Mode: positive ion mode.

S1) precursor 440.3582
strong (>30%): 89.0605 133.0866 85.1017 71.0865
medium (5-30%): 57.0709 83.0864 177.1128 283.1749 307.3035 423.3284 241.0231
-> Low-mass fragments fit 89.0605 C4H9O2+, 85.1017 C6H13+, 83.0864 C6H11+, 71.0865 C5H11+, 57.0709 C4H9+. Eluted at 147 s.

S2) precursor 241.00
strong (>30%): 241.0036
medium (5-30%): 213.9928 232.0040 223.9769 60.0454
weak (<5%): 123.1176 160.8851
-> Unassigned. Eluted at 158 s.

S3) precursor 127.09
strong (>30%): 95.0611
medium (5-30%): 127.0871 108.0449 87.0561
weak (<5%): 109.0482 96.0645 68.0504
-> No annotation. Eluted at 160 s.

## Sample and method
Source: Rhodospirillales_bacterium
Mass spectrometer: Q Exactive
Preparation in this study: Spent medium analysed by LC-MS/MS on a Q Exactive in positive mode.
Strain: URHD0017
Material: spent medium
Treatment: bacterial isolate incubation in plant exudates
Method: Q Exactive, positive mode, LC-MS/MS
Title: Avena isolates exudates uptake
MassIVE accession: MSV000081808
